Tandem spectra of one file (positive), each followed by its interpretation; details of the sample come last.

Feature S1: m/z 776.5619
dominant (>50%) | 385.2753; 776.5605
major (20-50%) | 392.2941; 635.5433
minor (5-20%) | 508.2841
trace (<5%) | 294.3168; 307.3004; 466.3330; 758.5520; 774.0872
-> A weak lead: PE O-40:7, C45H78NO7P, [M+H]+. Elutes at 7.2 min.
Peak formulas, by exact mass: 776.5605 C45H79NO7P+ (precursor) | 758.5520 C45H77NO6P+ (H2O lost) | 635.5433 C43H71O3+ | 508.2841 C27H43NO6P+ | 385.2753 C25H37O3+ | 307.3004 C21H39O+

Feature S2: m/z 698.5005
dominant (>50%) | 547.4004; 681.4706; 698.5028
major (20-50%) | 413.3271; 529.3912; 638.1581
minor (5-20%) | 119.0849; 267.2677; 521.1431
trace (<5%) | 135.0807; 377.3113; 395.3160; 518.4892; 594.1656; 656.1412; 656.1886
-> Ion formula probably C42H68NO7+. Elutes at 5.9 min.
Peak formulas, by exact mass: 698.5028 C42H68NO7+ (precursor) | 681.4706 C42H65O7+ (NH3 lost) | 547.4004 C33H55O6+ | 529.3912 C33H53O5+ | 518.4892 C34H64NO2+ | 413.3271 C24H45O5+ | 267.2677 C18H35O+ | 119.0849 C9H11+
Possible structures for C42H64O7 [M+NH4]+ (probability): 0.23 CCCCCCCCCCCCCCCCCC(=O)OCC(O)C1OC(c2ccc(C)c(C)c2)OC2COC(c3ccc(C)c(C)c3)OC21 | 0.77 something else

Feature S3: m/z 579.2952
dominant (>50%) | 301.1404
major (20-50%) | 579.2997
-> Ion formula probably C32H44NaO8+. Elutes at 7.0 min.
Peak formulas, by exact mass: 301.1404 C16H22NaO4+

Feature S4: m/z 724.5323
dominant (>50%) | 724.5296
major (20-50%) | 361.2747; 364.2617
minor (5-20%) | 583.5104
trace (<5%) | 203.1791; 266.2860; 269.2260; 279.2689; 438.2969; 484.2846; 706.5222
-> A weak lead: PE O-36:5, C41H74NO7P, [M+H]+. Elutes at 6.8 min.
Peak formulas, by exact mass: 724.5296 C41H75NO7P+ (precursor) | 706.5222 C41H73NO6P+ (H2O lost) | 583.5104 C39H67O3+ | 484.2846 C25H43NO6P+ | 361.2747 C23H37O3+ | 279.2689 C19H35O+ | 203.1791 C15H23+

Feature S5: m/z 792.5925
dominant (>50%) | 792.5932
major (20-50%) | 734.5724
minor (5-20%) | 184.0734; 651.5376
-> Ion formula probably C46H83NO7P+. Elutes at 6.6 min.

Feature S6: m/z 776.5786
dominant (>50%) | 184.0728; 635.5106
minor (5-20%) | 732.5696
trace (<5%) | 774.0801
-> Ion formula probably C42H83NO9P+. Class: Glycerophospholipids. Elutes at 6.1 min.
Peak formulas, by exact mass: 184.0728 C5H15NO4P+

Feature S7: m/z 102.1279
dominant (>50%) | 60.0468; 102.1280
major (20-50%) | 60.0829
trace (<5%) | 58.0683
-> Ion formula probably C6H16N+. Elutes at 7.0 min.

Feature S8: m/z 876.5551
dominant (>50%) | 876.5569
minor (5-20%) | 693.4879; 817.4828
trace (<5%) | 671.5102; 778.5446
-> Probably PC 42:10, C50H80NO8P, as [M+Na]+. This scan alone may not settle the call. Elutes at 5.7 min.
Peak formulas, by exact mass: 876.5569 C50H80NNaO8P+ (precursor) | 817.4828 C47H71NaO8P+ (C3H9N lost) | 778.5446 C46H78NNaO5P+ (C4H2O3 lost)

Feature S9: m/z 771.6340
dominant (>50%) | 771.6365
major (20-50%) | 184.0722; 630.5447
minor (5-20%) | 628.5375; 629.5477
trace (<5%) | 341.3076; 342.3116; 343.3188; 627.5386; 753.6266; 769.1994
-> A weak lead: SM 39:2;O2, C44H87N2O6P, [M+H]+. Elutes at 7.0 min.
Peak formulas, by exact mass: 771.6365 C44H88N2O6P+ (precursor) | 184.0722 C5H15NO4P+

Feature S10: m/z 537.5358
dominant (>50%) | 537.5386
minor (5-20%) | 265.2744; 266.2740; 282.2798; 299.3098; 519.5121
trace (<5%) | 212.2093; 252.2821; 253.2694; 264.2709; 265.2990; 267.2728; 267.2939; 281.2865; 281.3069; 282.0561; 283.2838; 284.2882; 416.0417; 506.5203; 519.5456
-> Ion formula probably C34H69N2O2+. Elutes at 7.2 min.

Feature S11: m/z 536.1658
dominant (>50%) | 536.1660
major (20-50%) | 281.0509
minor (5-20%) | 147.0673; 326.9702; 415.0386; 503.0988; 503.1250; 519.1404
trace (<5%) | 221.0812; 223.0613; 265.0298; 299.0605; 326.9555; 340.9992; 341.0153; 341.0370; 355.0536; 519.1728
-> Likely siloxane background ion. Elutes at 7.0 min.

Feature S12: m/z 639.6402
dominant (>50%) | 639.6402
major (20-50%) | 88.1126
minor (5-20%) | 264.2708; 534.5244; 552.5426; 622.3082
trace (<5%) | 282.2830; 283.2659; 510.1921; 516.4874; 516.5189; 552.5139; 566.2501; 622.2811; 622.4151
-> Fragments with one fitting formula: 88.1126 C5H14N+. Formula candidates: C40H83N2O3+ (score 0.12, explains 28%). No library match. Elutes at 7.2 min.

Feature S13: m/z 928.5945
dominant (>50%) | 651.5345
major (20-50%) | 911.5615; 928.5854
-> A weak lead: PI 40:6, C49H83O13P, [M+NH4]+. Elutes at 6.0 min.
Peak formulas, by exact mass: 928.5854 C49H87NO13P+ (precursor) | 911.5615 C49H84O13P+ (NH3 lost)

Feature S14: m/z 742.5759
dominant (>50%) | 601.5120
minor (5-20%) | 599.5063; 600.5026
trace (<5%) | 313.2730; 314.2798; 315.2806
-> Ion formula probably C42H81NO7P+. This scan alone may not settle the call. Elutes at 6.4 min.
Peak formulas, by exact mass: 599.5063 C39H67O4+ | 313.2730 C19H37O3+

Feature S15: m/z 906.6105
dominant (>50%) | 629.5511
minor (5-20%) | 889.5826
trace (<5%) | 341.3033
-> A weak lead: PI 38:3, C47H85O13P, [M+NH4]+. Elutes at 6.5 min.
Peak formulas, by exact mass: 889.5826 C47H86O13P+ (NH3 lost) | 629.5511 C41H73O4+

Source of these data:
Source: Mus musculus
Study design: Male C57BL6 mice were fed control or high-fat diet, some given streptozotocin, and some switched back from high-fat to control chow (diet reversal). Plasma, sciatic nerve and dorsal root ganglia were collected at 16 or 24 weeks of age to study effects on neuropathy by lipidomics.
Run details: time: 24 weeks of age; strain: C57BL/6; material: plasma; treatment: high-fat diet plus streptozotocin, diet reversed to control
Title: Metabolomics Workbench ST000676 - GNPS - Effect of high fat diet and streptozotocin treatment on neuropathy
